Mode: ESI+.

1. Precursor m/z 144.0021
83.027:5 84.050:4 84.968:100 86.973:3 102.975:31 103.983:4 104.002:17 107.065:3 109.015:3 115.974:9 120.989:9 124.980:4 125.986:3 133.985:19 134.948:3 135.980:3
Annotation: Likely inorganic or metal-containing ion. Retention 0.7 min.

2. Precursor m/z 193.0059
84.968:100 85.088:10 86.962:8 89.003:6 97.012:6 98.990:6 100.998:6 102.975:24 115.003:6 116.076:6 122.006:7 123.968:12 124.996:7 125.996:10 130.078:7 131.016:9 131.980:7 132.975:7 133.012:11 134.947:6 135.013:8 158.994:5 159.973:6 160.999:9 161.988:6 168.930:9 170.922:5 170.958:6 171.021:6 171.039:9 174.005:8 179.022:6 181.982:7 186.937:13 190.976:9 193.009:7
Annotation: No confident match or formula. Retention 0.4 min.

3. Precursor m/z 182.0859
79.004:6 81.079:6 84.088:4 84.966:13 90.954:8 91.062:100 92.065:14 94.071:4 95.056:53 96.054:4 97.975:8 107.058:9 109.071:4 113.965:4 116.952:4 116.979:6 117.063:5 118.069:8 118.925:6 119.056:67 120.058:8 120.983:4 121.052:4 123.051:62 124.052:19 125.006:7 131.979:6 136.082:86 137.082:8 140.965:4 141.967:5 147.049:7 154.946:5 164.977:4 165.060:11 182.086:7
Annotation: Neutral losses: NH3 to 165.060, CH2O2 to 136.082. Retention 0.3 min.

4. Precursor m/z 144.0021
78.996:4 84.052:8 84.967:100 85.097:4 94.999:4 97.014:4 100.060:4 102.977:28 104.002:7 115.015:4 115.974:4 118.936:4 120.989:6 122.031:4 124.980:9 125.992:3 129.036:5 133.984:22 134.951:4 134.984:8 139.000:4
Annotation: Likely inorganic or metal-containing ion. Retention 0.7 min.

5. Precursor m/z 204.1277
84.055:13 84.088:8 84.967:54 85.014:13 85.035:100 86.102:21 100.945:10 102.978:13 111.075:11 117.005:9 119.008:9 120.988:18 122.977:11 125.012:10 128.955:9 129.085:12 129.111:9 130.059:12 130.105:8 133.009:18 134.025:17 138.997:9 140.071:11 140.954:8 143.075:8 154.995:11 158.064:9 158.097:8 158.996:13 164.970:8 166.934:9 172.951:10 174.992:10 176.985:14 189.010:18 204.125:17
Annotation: No annotation. Retention 0.4 min.

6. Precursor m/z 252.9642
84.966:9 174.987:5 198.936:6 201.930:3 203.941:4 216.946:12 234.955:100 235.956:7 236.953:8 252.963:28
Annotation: Likely inorganic or metal-containing ion. Retention 0.7 min.

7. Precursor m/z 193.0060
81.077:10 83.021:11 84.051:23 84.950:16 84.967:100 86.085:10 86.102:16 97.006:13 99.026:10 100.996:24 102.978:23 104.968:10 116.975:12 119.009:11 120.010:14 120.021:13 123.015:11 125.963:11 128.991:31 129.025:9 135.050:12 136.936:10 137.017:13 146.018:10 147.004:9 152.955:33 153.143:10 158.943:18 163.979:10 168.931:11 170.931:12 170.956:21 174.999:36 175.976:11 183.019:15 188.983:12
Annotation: Neutral losses: CH2O2 + H2O to 128.991. Retention 0.5 min.

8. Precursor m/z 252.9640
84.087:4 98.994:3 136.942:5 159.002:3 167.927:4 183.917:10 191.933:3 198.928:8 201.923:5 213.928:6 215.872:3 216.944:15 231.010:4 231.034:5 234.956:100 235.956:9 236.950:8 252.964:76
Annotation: Likely inorganic or metal-containing ion. Retention 0.8 min.

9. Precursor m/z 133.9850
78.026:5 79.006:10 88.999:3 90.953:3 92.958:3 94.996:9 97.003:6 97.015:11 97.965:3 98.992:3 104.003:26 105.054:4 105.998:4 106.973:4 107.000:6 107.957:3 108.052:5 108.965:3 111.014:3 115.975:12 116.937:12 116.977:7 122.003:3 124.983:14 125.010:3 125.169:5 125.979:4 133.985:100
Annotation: Neutral losses: H2O to 115.975, 2 H2O to 97.965. Retention 0.8 min.

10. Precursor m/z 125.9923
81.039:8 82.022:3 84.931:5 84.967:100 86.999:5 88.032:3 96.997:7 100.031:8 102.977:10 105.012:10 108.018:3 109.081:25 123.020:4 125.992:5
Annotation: Likely inorganic or metal-containing ion. A better scan would help confirm this. Retention 0.2 min.

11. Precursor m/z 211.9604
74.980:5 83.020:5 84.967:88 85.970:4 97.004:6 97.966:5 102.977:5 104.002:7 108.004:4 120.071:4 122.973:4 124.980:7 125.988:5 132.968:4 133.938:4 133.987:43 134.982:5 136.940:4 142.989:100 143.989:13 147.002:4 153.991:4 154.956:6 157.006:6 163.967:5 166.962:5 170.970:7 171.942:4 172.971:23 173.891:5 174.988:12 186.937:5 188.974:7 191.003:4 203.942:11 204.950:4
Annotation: Likely inorganic or metal-containing ion. Retention 0.8 min.

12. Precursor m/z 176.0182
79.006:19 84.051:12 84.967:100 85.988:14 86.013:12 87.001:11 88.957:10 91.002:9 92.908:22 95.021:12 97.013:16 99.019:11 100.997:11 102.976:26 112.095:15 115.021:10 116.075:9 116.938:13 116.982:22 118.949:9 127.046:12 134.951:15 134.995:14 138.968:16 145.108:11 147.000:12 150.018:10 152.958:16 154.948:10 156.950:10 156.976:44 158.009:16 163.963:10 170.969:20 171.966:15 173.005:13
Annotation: Neutral losses: H2O to 158.009. Retention 0.7 min.

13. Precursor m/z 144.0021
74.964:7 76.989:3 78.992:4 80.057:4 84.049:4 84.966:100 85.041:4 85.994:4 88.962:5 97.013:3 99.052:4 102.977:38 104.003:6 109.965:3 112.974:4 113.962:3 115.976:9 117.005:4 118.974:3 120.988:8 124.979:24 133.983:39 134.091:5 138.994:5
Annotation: Likely inorganic or metal-containing ion. Retention 0.7 min.

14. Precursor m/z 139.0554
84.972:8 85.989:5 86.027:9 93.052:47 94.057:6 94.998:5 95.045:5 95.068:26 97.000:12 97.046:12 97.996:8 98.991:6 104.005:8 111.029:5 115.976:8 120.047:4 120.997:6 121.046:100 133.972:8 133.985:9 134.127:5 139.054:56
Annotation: Neutral losses: H2O to 121.046, C2H2O to 97.046. Retention 0.7 min.

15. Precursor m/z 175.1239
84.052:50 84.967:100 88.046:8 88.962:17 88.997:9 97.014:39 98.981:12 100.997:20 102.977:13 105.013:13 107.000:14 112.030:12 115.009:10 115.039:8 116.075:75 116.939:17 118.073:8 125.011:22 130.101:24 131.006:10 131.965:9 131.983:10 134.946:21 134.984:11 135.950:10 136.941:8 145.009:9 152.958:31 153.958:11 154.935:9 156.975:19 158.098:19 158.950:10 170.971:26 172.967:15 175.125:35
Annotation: Neutral losses: NH3 to 158.098. Retention 0.5 min.

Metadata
Sample origin: Mus musculus
Acquired on: impact
This injection: treatment: Leishmania major infection; extract: organic (dichloromethane:methanol 3:1); time: 8 weeks post-infection; material: ear tissue, lesion-adjacent edge or matched edge
Data set: Leishmania major ear infection Apr 2017
Tags: cutaneous leishmaniasis, ear
Accession: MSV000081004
